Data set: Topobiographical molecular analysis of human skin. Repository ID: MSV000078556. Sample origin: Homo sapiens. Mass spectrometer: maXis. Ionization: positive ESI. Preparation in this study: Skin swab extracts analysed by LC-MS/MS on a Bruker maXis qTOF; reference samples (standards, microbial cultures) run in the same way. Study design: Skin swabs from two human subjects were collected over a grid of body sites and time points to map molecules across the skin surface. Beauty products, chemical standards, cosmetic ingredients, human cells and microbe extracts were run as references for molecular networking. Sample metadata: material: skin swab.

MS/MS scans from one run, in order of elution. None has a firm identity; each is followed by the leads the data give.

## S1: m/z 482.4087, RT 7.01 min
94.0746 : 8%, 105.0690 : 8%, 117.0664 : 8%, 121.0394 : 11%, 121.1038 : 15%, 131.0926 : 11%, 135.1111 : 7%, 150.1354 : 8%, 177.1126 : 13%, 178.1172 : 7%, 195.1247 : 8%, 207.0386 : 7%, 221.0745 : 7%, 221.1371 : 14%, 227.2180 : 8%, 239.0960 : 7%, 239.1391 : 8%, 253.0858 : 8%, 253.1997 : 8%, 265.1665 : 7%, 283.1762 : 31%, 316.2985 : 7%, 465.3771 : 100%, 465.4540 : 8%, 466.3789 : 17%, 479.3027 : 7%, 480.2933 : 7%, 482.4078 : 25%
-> C25H56NO7+; most likely C25H52O7 as [M+NH4]+. No structure assigned. A better scan would help confirm this. (p = 0.75).
Peak assignments: 105.0690 C8H9+; 283.1762 C12H27O7+ (loss of C13H29N); 465.3771 C25H53O7+ (loss of NH3); 482.4078 precursor
Ranked candidates for C25H52O7 [M+NH4]+: CCCCCCCCCCCCCOCCOCCOCCOCCOCCOCCO: 0.24; CC(C)CCCCCCCCCCOCCOCCOCCOCCOCCOCCO: 0.11; other: 0.65

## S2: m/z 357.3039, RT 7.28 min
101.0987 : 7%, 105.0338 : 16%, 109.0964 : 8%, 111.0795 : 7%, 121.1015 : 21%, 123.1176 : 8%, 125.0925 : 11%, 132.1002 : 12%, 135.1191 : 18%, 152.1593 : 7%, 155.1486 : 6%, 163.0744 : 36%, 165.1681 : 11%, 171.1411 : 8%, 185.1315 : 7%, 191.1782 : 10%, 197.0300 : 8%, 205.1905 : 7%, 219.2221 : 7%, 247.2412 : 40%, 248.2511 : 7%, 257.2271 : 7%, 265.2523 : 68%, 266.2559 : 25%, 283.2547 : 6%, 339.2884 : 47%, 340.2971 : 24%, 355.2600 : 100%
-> Composition C21H41O4+; not identified further. (p = 0.96).
Peak assignments: 105.0338 C7H5O+; 111.0795 C7H11O+; 121.1015 C9H13+; 123.1176 C9H15+; 185.1315 C14H17+ (loss of C7H24O4); 191.1782 C14H23+ (loss of C7H18O4); 247.2412 C18H31+ (loss of C3H10O4); 257.2271 C19H29+ (loss of C2H12O4); 265.2523 C18H33O+ (loss of C3H8O3); 339.2884 C21H39O3+ (loss of H2O)

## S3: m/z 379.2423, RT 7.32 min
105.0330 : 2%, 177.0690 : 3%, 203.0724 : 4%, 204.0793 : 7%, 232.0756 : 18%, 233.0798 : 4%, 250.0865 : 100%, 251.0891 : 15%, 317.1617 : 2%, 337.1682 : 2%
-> Likely Octocrylene, CCCCC(CC)COC(=O)C(C#N)=C(c1ccccc1)c1ccccc1 (C24H27NO2, [M+NH4]+). (p = 0.78).
Peak assignments: 204.0793 C15H10N+ (*C(C#N)=C(c1ccccc1)c1ccccc1); 250.0865 C16H12NO2+ (*OC(=O)C(C#N)=C(c1ccccc1)c1ccccc1)
Ranked candidates for C24H27NO2 [M+NH4]+: Octocrylene, CCCCC(CC)COC(=O)C(C#N)=C(c1ccccc1)c1ccccc1: 0.78; octan-2-yl 2-cyano-3,3-diphenylprop-2-enoate, CCCCCCC(C)OC(=O)C(C#N)=C(c1ccccc1)c1ccccc1: 0.04; other: 0.18

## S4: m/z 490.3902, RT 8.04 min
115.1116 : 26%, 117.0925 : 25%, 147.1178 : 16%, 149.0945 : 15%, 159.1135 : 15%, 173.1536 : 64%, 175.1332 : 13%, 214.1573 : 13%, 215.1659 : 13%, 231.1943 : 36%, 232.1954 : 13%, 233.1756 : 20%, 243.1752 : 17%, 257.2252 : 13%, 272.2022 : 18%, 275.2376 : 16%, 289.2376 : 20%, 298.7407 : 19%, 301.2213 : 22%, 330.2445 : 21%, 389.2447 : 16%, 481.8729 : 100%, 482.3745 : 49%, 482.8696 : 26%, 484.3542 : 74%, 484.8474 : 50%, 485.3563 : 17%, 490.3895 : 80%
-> Tentative composition C30H52NO4+. A better scan would help confirm this.

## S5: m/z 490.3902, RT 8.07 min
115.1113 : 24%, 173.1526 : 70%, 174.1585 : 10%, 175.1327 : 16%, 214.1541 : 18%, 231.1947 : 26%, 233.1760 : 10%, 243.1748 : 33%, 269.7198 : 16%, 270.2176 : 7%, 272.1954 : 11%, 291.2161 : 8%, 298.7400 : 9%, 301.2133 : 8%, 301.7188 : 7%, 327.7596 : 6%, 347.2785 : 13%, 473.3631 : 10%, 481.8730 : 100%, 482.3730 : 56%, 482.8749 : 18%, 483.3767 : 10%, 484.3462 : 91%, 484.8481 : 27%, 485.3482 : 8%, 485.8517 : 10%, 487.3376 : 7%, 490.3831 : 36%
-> Tentative composition C30H52NO4+. A better scan would help confirm this. Much of the strong signal is not assigned to this ion.

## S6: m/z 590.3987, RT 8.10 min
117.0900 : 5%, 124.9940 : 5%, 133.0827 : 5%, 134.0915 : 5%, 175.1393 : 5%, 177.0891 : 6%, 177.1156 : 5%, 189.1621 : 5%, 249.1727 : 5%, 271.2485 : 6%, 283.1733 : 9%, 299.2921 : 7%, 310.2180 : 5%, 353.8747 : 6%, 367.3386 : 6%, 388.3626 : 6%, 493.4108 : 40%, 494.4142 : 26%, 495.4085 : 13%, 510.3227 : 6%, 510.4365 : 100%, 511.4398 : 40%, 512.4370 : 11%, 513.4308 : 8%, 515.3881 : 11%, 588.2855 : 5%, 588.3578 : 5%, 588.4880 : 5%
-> Tentative composition C27H60NO10S+. A better scan would help confirm this.

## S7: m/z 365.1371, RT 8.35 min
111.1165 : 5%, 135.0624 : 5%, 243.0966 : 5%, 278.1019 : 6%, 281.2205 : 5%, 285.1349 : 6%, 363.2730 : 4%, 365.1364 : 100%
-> Composition C20H22NaO5+; not identified further. Another ion of the same compound would help confirm this.

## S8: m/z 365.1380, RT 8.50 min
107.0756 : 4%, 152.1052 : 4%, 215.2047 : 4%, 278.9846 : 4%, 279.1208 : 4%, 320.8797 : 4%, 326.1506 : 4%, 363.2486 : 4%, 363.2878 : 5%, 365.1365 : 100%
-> Tentative composition C20H22NaO5+. Another ion of the same compound would help confirm this.

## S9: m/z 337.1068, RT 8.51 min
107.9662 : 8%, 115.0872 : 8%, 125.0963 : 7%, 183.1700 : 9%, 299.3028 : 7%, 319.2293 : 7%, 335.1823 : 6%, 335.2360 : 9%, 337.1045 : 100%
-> Tentative composition C18H18NaO5+. Another ion of the same compound would help confirm this.

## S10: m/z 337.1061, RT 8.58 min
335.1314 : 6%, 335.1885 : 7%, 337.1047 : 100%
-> Tentative composition C20H17O5+. Possibly formed in the source.

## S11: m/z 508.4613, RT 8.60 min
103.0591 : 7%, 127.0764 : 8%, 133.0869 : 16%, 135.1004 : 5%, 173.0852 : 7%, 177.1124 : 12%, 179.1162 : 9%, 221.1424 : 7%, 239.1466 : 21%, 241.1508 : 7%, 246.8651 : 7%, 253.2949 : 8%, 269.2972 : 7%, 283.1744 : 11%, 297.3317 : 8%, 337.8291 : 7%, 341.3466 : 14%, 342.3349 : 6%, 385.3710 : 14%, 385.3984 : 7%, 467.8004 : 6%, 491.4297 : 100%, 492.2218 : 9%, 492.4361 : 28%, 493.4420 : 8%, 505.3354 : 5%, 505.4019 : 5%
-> C28H62NO6+; most likely C28H58O6 as [M+NH4]+. No structure assigned. A better scan would help confirm this. (p = 0.72).
Peak assignments: 127.0764 C7H11O2+; 135.1004 C6H15O3+; 239.1466 C10H23O6+; 385.3984 C25H53O2+ (loss of C3H9NO4); 491.4297 C28H59O6+ (loss of NH3)
Ranked candidates for C28H58O6 [M+NH4]+: 2-[2-[2-[2-(2-octadecoxyethoxy)ethoxy]ethoxy]ethoxy]ethanol, CCCCCCCCCCCCCCCCCCOCCOCCOCCOCCOCCO: 0.32; other: 0.68

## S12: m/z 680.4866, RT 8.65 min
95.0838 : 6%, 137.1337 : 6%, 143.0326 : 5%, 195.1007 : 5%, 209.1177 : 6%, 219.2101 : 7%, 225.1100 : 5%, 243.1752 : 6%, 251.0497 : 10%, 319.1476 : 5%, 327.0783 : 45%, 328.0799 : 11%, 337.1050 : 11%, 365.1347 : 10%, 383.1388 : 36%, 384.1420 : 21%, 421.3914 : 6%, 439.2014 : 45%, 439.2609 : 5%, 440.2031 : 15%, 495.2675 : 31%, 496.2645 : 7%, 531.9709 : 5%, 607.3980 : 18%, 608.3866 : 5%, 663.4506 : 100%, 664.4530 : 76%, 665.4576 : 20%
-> Tentative composition C42H67NO4P+. (p = 0.84).
Peak assignments: 95.0838 C7H11+; 219.2101 C16H27+; 243.1752 C17H23O+; 383.1388 C22H24O4P+; 439.2014 C26H32O4P+; 495.2675 C30H40O4P+ (loss of C12H27N); 608.3866 C37H55NO4P+ (loss of C5H12); 663.4506 C42H64O4P+ (loss of NH3); 664.4530 C41H63NO4P+ (loss of CH4)
